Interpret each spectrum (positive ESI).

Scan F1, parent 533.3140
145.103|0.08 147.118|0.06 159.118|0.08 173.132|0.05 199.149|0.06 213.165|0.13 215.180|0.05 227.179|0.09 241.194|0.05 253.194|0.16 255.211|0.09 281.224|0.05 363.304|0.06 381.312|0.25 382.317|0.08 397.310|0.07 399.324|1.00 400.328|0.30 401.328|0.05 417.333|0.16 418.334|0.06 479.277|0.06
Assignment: The ion is C27H49O8S+. A better scan would help confirm this. Some main peaks are unassigned, so the spectrum may be mixed. Retention 4.6 min.

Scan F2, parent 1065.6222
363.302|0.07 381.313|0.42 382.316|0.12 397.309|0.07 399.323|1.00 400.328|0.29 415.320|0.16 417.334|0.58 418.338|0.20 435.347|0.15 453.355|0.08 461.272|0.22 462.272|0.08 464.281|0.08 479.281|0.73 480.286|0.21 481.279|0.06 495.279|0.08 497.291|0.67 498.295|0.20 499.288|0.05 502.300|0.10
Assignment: The ion is C54H97O16S2+. Retention 4.6 min.

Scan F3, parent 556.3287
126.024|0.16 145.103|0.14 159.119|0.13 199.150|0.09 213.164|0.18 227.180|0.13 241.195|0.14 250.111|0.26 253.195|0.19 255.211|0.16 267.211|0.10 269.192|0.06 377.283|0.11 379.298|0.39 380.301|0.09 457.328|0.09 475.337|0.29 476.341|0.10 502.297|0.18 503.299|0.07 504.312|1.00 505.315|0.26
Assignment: Tentatively CC(CCC(O)C(C)C(=O)NCCS(=O)(=O)O)C1CCC2C3C(O)CC4CC(O)CCC4(C)C3CC(O)C12C or a related isomer (C29H51NO8S, [M+H-H2O]+). Class: Steroids and steroid derivatives. Retention 4.7 min.
Fragment ions: 145.103 C11H13+ | 199.150 C15H19+ | 213.164 C16H21+ | 227.180 C17H23+ | 241.195 C18H25+ | 250.111 C10H20NO4S+ | 253.195 C19H25+ | 255.211 C19H27+ | 267.211 C20H27+ | 269.192 C19H25O+ | 377.283 C27H37O+ | 379.298 C27H39O+

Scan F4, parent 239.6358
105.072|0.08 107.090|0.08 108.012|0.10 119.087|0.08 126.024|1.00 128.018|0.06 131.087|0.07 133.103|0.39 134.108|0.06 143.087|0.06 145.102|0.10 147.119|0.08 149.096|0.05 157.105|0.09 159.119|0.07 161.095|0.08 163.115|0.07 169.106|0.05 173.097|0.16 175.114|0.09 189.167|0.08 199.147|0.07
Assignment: No annotation. Retention 4.7 min.

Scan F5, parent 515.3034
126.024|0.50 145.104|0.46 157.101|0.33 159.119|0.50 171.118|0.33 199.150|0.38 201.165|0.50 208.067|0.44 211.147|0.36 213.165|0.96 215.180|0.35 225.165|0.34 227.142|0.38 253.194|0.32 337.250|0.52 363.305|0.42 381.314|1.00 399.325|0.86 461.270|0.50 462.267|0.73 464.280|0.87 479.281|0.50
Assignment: The ion is C27H47O7S+. Class: Steroids and steroid derivatives. Retention 4.7 min.
Fragment ions: 145.104 C8H17S+ | 157.101 C12H13+ | 159.119 C12H15+ | 171.118 C13H15+ | 199.150 C15H19+ | 201.165 C15H21+ | 213.165 C16H21+ | 215.180 C16H23+ | 225.165 C17H21+ | 227.142 C16H19O+ | 253.194 C19H25+ | 479.281 C27H43O5S+ loss of 2 H2O

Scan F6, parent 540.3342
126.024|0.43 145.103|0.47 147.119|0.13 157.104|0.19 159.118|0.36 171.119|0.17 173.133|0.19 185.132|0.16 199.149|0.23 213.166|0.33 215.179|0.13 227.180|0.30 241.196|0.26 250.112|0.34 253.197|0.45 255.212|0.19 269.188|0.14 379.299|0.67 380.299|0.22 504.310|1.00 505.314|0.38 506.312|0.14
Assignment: The ion is C29H50NO6S+. Class: Steroids and steroid derivatives. Retention 4.7 min.
Fragment ions: 159.118 C12H15+ | 173.133 C13H17+ | 185.132 C14H17+ | 199.149 C15H19+ | 213.166 C16H21+ | 215.179 C16H23+ | 227.180 C17H23+ | 241.196 C18H25+ | 250.112 C10H20NO4S+ | 253.197 C19H25+ | 255.212 C19H27+ | 379.299 C27H39O+

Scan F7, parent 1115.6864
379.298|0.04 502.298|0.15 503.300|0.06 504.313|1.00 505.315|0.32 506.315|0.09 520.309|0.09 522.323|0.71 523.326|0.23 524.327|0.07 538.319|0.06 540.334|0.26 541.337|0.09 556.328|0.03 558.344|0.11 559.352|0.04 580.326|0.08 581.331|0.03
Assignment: The ion is C58H103N2O14S2+. Retention 4.8 min.

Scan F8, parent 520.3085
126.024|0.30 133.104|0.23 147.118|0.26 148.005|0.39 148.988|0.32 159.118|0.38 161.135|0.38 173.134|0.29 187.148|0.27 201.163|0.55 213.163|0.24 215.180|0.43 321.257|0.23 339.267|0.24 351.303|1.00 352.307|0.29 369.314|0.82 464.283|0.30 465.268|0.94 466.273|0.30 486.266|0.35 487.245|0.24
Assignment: Best ion formula, uncertain: C29H46NO5S+. Retention 4.9 min.
Fragment ions: 147.118 C11H15+ | 159.118 C12H15+ | 173.134 C13H17+ | 187.148 C14H19+ | 201.163 C15H21+ | 215.180 C16H23+ | 321.257 C24H33+ | 339.267 C24H35O+ | 351.303 C26H39+ | 369.314 C26H41O+ | 464.283 C26H42NO4S+ loss of C3H4O | 465.268 C26H41O5S+ loss of C3H5N | 486.266 C28H40NO4S+ loss of CH6O

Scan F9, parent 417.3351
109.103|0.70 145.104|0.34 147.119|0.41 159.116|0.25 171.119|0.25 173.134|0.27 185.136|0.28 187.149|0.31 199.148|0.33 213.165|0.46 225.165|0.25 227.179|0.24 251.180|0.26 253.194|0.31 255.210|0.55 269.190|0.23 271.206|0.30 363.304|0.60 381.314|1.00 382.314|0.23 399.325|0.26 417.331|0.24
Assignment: Ion C27H45O3+, likely [M+H-2H2O]+ of C27H48O5; structure open. Class: Steroids and steroid derivatives. Retention 5.0 min.
Possible structures for C27H48O5 [M+H-2H2O]+ (probability): 5b-Cholestane-3a,7a,12a,24,25-pentol, CC(CCC(O)C(C)(C)O)C1CCC2C3C(O)CC4CC(O)CCC4(C)C3CC(O)C12C, p=0.05 | 5b-Cholestane-3a,7a,12a,23R,25-pentol, CC(CC(O)CC(C)(C)O)C1CCC2C3C(O)CC4CC(O)CCC4(C)C3CC(O)C12C, p=0.05 | none of these, p=0.90
Fragment ions: 159.116 C12H15+ | 173.134 C13H17+ | 187.149 C14H19+ | 199.148 C15H19+ | 213.165 C16H21+ | 225.165 C17H21+ | 227.179 C17H23+ | 255.210 C19H27+ | 271.206 C19H27O+ | 363.304 C27H39+ loss of 3 H2O | 381.314 C27H41O+ loss of 2 H2O | 399.325 C27H43O2+ loss of H2O

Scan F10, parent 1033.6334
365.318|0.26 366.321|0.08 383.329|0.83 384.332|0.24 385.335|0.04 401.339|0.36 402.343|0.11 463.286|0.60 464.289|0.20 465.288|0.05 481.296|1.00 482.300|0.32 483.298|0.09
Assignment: Best ion formula, uncertain: C54H97O14S2+. Retention 5.1 min.

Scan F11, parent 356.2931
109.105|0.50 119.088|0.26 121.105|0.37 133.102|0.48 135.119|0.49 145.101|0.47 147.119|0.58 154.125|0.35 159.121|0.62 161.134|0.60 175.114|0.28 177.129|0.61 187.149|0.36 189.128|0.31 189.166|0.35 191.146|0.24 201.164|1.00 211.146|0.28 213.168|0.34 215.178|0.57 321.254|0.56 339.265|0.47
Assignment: Best ion formula, uncertain: C24H38NO+. May be an in-source fragment. Retention 5.1 min.

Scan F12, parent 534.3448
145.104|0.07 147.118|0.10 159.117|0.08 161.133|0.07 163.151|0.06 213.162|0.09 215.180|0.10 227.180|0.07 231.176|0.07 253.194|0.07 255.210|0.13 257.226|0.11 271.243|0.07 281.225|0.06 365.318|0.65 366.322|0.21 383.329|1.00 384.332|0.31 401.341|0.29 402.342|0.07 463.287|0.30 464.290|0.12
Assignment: Best ion formula, uncertain: C27H52NO7S+. Retention 5.1 min.

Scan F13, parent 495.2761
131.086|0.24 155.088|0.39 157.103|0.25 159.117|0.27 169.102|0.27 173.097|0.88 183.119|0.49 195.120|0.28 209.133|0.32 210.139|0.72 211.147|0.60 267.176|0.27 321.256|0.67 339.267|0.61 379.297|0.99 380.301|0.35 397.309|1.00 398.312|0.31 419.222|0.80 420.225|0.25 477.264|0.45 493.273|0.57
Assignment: Ion C27H43O6S+, likely [M+H-2H2O]+ of C27H46O8S; structure open. Class: Steroids and steroid derivatives. A better scan would help confirm this. Retention 5.2 min.
Fragment ions: 131.086 C10H11+ | 155.088 C9H15S+ | 157.103 C12H13+ | 159.117 C12H15+ | 169.102 C13H13+ | 173.097 C12H13O+ | 183.119 C14H15+ | 195.120 C12H19S+ | 209.133 C16H17+ | 211.147 C16H19+ | 267.176 C19H23O+ | 339.267 C24H35O+ | 397.309 C27H41O2+ loss of H2O4S

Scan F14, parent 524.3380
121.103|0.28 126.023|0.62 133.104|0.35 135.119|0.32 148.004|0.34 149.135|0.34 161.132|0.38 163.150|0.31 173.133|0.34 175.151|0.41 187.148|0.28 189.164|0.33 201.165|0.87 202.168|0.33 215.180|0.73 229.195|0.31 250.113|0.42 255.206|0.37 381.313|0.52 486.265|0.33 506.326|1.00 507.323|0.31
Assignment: The ion is C29H50NO5S+. Class: Steroids and steroid derivatives. Retention 5.3 min.
Fragment ions: 126.023 C2H8NO3S+ | 133.104 C7H17S+ | 135.119 C10H15+ | 161.132 C12H17+ | 173.133 C13H17+ | 187.148 C14H19+ | 189.164 C14H21+ | 201.165 C15H21+ | 215.180 C16H23+ | 229.195 C17H25+ | 250.113 C10H20NO4S+

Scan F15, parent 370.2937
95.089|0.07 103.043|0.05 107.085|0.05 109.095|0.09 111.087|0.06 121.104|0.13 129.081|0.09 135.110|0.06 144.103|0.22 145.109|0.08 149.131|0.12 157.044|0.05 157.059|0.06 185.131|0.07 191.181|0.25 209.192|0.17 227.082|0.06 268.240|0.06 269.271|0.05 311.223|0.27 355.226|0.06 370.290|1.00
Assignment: Candidate ion formulas, none certain: C21H40NO4+ (score 0.55, explains 42%). Assuming C21H40NO4+: fragments: 311.223 C18H31O4+, 209.192 C14H25O+, 191.181 C14H23+, 107.085 C8H11+. Precursor loses C3H9N to 311.223. Retention 5.3 min.

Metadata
Source given for the study: animalia
Acquired on: maXis
Preparation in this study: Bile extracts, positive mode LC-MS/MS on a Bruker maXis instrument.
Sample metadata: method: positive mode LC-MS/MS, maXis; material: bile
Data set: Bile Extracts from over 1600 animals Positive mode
Keywords: Bile Acids, Animals, Bile Salts
MassIVE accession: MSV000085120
